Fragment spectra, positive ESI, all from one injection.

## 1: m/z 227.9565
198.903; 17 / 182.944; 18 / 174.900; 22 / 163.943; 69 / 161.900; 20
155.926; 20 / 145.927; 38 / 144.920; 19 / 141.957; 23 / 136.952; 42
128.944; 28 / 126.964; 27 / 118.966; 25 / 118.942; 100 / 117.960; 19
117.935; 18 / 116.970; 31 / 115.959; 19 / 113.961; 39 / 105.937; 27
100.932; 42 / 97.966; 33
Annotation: Mass differences fit CH2O2 + H2O to 163.943, C3H2O3 to 141.957. tR 16.7 min.

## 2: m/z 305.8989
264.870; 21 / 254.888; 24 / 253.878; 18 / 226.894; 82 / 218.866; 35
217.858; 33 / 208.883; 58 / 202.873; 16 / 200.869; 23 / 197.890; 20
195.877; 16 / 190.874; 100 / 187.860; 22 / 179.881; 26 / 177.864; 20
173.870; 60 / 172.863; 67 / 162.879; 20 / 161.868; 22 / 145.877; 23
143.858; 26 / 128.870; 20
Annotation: Reads as inorganic or metal-containing ion. tR 16.7 min.

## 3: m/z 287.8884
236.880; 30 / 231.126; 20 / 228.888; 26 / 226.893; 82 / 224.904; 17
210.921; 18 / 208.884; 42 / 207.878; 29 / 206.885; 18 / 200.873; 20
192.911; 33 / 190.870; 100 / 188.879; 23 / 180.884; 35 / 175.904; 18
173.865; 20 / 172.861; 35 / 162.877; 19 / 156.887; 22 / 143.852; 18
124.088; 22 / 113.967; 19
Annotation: Reads as inorganic or metal-containing ion. This scan alone may not settle the call. tR 16.6 min.

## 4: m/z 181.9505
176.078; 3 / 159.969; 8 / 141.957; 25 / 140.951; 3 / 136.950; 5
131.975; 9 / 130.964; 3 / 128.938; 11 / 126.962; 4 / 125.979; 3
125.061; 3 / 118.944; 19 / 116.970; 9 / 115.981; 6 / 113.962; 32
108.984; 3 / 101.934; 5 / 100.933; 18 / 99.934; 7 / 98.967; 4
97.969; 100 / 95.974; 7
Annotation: Reads as inorganic or metal-containing ion. tR 16.8 min.

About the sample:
Organism or sample type: Homo sapiens
Acquired on: maXis
Run details: blank injection
Study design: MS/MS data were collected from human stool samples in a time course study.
Method: maXis instrument, MS/MS
Material: stool
Project: Human Stool Study from Human Stool
Tags: Human, Time Course, Stool
MassIVE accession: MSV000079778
